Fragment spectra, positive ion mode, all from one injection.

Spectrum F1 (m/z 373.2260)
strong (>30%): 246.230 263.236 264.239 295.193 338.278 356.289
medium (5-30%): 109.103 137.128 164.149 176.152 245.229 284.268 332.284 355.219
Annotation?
Unknown. RT 2.3 min.

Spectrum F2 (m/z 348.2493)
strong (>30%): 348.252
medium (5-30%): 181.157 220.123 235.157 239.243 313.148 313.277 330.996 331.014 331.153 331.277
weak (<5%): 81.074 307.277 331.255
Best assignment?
No confident match or formula. RT 2.3 min.

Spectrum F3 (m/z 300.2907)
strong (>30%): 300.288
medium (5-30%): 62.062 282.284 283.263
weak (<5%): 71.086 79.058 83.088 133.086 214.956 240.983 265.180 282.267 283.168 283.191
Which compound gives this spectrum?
Composition C18H38NO2+; not identified further. RT 2.3 min.

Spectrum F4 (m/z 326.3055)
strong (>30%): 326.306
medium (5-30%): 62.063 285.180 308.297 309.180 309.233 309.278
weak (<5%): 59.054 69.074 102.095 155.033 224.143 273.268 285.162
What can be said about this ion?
Composition C20H40NO2+; not identified further. RT 2.6 min.

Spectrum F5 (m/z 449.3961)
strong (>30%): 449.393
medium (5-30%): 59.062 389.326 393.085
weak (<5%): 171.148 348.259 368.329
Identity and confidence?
Composition C24H53N2O5+; not identified further. Another ion of the same compound would help confirm this. RT 2.6 min.

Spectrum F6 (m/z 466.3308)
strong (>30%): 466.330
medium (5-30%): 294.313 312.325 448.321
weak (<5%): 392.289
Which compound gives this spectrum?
Best ion formula, uncertain: C23H49NO6P+. Another ion of the same compound would help confirm this. RT 2.9 min.

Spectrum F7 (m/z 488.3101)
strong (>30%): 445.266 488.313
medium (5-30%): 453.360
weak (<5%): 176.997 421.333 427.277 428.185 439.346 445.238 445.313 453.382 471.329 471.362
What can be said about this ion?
Best ion formula, uncertain: C23H48NNaO6P+. A better scan would help confirm this. RT 2.9 min.

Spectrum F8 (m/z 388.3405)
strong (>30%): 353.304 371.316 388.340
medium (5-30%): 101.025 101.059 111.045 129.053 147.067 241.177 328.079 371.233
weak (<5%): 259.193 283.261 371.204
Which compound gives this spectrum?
Ion C22H46NO4+, likely [M+NH4]+ of C22H42O4; structure open. A better scan would help confirm this. Estimated probability 0.85. RT 3.0 min.
Assigned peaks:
- 388.340 C22H46NO4+ (precursor)
- 371.316 C22H43O4+ loss of NH3
- 353.304 C22H41O3+ loss of H2O + NH3
- 111.045 C6H7O2+
Ranked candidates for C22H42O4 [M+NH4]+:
- Dioctyl adipate, CCCCCCCCOC(=O)CCCCC(=O)OCCCCCCCC (0.19)
- 6-hexadecoxy-6-oxohexanoic acid, CCCCCCCCCCCCCCCCOC(=O)CCCCC(=O)O (0.09)
- Di(2-ethylhexyl) adipate, CCCCC(CC)COC(=O)CCCCC(=O)OCC(CC)CCCC (0.07)
- 4-octadecoxy-4-oxobutanoic acid, CCCCCCCCCCCCCCCCCCOC(=O)CCC(=O)O (0.06)
- other (0.59)

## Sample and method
Organism: Mus musculus
Genotype: wild type
Method: positive mode
Material: tibialis anterior skeletal muscle
Dataset: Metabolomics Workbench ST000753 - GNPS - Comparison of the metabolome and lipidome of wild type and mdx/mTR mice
Tags: Metabolomics Workbench, ST000753, MS analysis
